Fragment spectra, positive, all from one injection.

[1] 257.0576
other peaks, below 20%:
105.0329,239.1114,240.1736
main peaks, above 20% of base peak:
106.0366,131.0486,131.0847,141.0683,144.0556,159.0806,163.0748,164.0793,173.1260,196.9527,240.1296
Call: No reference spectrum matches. No confident formula. Losses from the precursor: H3PO4 to 159.0806. Fragments with one fitting formula: 131.0847 C10H11+. Observed at 28 s.

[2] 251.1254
other peaks, below 20%:
123.0823,133.0610,135.0449 [C8H7O2+],139.0417,149.0238,149.0646,153.0525 [C6H10NaO3+ (loss of C6H10O)],191.1074 [C12H15O2+ (loss of H5NaO2)],193.0871,205.1206 [C11H18NaO2+ (loss of CH2O2)],219.0947,233.1168,233.1538
main peaks, above 20% of base peak:
209.1171 [C12H17O3+ (loss of H3NaO)]
Call: Best ion formula, uncertain: C12H20NaO4+. This scan alone may not settle the call. Estimated probability 0.78. Observed at 30 s.

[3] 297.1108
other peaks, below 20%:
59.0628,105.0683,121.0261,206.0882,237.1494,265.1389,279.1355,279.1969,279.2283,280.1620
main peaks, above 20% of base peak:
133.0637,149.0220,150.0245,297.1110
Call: Best ion formula, uncertain: C18H17O4+. Observed at 31 s.

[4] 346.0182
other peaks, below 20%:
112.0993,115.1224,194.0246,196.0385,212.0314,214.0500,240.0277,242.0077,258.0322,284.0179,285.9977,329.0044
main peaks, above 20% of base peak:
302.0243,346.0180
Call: Likely metal adduct ion. Estimated probability 0.65. Observed at 31 s.

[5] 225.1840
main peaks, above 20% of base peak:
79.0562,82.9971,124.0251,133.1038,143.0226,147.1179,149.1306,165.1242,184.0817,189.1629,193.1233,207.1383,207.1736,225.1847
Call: Best ion formula, uncertain: C14H25O2+. Observed at 33 s.

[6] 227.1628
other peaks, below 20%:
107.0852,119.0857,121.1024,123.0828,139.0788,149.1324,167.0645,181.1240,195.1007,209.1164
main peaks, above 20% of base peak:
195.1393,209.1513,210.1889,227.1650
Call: Composition C13H23O3+; not identified further. This scan alone may not settle the call. Observed at 33 s.

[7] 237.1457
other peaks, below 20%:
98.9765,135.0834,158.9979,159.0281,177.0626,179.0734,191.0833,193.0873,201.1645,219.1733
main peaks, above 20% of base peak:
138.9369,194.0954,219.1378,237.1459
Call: Best ion formula, uncertain: C12H22NaO3+. Observed at 33 s.

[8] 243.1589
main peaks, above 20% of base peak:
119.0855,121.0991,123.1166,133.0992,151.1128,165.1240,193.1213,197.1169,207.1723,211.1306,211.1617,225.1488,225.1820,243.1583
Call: Composition C13H23O4+; not identified further. Observed at 33 s.

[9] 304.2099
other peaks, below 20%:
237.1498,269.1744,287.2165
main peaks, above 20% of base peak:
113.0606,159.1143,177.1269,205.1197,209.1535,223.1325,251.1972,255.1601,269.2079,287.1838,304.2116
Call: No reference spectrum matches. Ranked ion formulas (unconfirmed): C15H30NO5+, score 0.39. Losses from the precursor: NH3 to 287.1838. Observed at 34 s.

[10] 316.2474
other peaks, below 20%:
88.1121 [C5H14N+],121.0983,150.0649,221.1564,249.1488,267.1603,267.1941 [C16H27O3+ (loss of CH7NO)],281.1638
main peaks, above 20% of base peak:
149.0593 [C9H9O2+],263.1996 [C17H27O2+ (loss of 2 H2O + NH3)],281.2107 [C17H29O3+ (loss of H2O + NH3)],299.1876,299.2226 [C17H31O4+ (loss of NH3)],316.2502 [C17H34NO4+ precursor]
Call: Best ion formula, uncertain: C17H34NO4+. Estimated probability 0.89. Observed at 34 s.

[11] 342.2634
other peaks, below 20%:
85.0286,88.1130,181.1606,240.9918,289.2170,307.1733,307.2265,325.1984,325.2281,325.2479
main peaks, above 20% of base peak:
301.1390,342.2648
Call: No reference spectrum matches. No confident formula. Losses from the precursor: H2O + NH3 to 307.2265. Fragments with one fitting formula: 88.1130 C5H14N+, 85.0286 C4H5O2+. Observed at 34 s.

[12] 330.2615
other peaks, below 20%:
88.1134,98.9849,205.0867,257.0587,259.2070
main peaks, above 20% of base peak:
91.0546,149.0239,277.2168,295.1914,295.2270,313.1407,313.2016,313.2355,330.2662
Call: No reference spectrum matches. No confident formula. Losses from the precursor: NH3 to 313.2355. Fragments with one fitting formula: 91.0546 C7H7+. Possible markers: 91.0546 (benzyl or tropylium). Observed at 35 s.

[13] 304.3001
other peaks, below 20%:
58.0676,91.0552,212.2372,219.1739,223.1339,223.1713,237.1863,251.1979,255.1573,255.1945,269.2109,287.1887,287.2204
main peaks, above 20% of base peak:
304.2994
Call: Best ion formula, uncertain: C21H38N+. Observed at 44 s.

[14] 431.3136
other peaks, below 20%:
119.0857 [C9H11+],135.0807 [C9H11O+],151.0764,279.1221,281.1385,367.3016 [C26H39O+ (loss of CH2O2 + H2O)],377.2866,395.2960 [C27H39O2+ (loss of 2 H2O)],413.3052 [C27H41O3+ (loss of H2O)],414.2046
main peaks, above 20% of base peak:
133.0649 [C9H9O+],297.1348,415.2137,431.3140 [C27H43O4+ precursor]
Call: [M+H]+ of C27H42O4, probably CC(CCCC(C)C1CCC2C3C(O)CC4=CC(=O)CCC4(C)C3CCC12C)C(=O)O. Estimated probability 0.74. Observed at 44 s.
Structure candidates for C27H42O4 [M+H]+, most likely first: CC(CCCC(C)C1CCC2C3C(O)CC4=CC(=O)CCC4(C)C3CCC12C)C(=O)O (74%) | CC(CCCC(C)C1(O)CCC2C3CCC4=CC(=O)CCC4(C)C3CCC21C)C(=O)O (4%) | none of these (22%)

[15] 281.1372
other peaks, below 20%:
69.0364,105.0696 [C8H9+],107.0872,119.0846 [C9H11+],129.0539 [C6H9O3+],147.0647 [C6H11O4+],207.0956,263.1331
main peaks, above 20% of base peak:
133.0650 [C9H9O+],135.0801 [C9H11O+],149.0238 [C8H5O3+],150.0273,151.0285,281.1389 [C15H21O5+ precursor]
Call: Likely formula C15H20O5 ([M+H]+, ion C15H21O5+). Estimated probability 0.74. Observed at 46 s.

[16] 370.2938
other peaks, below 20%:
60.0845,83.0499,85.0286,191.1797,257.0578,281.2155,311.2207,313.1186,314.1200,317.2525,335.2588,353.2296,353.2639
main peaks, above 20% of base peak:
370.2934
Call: Composition C21H40NO4+; not identified further. Observed at 48 s.

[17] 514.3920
other peaks, below 20%:
89.0612,100.1127,102.1288,119.0849 [C9H11+],133.0842,177.1120 [C8H17O4+],215.2013 [C13H27O2+],371.2256 [C16H35O9+],415.2134,454.1647,455.2141,479.3723
main peaks, above 20% of base peak:
497.3671 [C25H53O9+ (loss of NH3)],514.3921 [C25H56NO9+ precursor]
Call: Best ion formula, uncertain: C25H56NO9+. Estimated probability 0.81. Observed at 55 s.

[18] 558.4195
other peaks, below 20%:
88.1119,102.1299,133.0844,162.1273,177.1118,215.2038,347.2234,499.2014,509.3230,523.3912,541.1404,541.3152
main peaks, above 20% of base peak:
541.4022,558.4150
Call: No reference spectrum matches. No confident formula. Fragments with one fitting formula: 162.1273 C11H16N+, 88.1119 C5H14N+. Observed at 58 s.

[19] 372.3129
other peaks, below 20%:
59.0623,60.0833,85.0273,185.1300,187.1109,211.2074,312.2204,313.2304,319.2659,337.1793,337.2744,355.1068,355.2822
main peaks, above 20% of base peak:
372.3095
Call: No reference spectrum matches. No confident formula. Losses from the precursor: H2O + NH3 to 337.2744. Observed at 59 s.

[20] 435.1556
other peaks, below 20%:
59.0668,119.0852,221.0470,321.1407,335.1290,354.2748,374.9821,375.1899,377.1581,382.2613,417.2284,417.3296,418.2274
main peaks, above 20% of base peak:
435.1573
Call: Best ion formula, uncertain: C24H28KO5+. Another ion of the same compound would help confirm this. Observed at 59 s.

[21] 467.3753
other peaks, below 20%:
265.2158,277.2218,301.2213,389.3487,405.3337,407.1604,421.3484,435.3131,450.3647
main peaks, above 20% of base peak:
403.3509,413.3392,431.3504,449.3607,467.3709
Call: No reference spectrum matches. Ranked ion formulas (unconfirmed): C28H51O5+, score 0.77. Top candidate: [M+H]+ of C28H50O5. If C28H51O5+: fragments: 449.3607 C28H49O4+, 431.3504 C28H47O3+, 413.3392 C28H45O2+, 405.3337 C26H45O3+, 265.2158 C17H29O2+. Observed at 62 s.

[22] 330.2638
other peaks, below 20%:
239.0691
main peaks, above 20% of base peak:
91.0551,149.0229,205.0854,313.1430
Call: Composition C18H36NO4+; not identified further. Observed at 64 s.

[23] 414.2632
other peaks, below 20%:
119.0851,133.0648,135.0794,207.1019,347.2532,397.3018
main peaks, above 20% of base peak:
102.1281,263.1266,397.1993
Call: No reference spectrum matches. No confident formula. Fragments with one fitting formula: 119.0851 C9H11+, 102.1281 C6H16N+. Observed at 65 s.

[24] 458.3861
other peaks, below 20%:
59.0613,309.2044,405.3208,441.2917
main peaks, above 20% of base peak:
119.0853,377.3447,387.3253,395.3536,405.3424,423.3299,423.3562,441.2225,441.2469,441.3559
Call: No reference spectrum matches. No confident formula. Fragments with one fitting formula: 119.0853 C9H11+, 59.0613 C2H7N2+. Observed at 65 s.

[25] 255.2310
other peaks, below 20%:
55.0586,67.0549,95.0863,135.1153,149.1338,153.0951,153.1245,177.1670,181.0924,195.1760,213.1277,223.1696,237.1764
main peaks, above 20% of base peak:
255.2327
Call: Best ion formula, uncertain: C16H31O2+. Observed at 66 s.

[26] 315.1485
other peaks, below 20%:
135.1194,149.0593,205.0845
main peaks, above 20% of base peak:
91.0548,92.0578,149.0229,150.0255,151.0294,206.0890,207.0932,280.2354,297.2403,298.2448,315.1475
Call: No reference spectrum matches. No confident formula. Fragments with one fitting formula: 91.0548 C7H7+. Possible markers: 91.0548 (benzyl or tropylium). Observed at 67 s.

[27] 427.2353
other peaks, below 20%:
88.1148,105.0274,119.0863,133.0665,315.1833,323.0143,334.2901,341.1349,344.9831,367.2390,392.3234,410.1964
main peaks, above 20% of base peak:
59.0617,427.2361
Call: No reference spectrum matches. No confident formula. Fragments with one fitting formula: 119.0863 C9H11+. Observed at 70 s.

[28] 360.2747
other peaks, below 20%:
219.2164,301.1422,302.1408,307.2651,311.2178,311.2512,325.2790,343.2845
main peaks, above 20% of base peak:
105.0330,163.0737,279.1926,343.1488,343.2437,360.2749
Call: Best ion formula, uncertain: C19H38NO5+. Some main peaks are unassigned, so the spectrum may be mixed. Observed at 72 s.

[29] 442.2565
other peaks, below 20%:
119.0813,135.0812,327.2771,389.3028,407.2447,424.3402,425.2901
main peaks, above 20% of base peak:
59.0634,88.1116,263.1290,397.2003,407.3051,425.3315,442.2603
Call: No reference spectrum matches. No confident formula. Losses from the precursor: C2H7N to 397.2003. Fragments with one fitting formula: 135.0812 C9H11O+, 119.0813 C4H11N2O2+, 88.1116 C5H14N+. Observed at 72 s.

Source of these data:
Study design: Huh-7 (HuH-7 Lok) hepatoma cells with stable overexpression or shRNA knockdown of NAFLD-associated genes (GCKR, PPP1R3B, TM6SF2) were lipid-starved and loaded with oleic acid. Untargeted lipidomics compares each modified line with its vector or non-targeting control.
Run type: pooled QC
Method: positive mode QTOF lipidomics
Data set: Metabolomics Workbench ST000678 - GNPS - Functional genomics study on Non Alcoholic fatty liver disease (NAFLD)
Tags: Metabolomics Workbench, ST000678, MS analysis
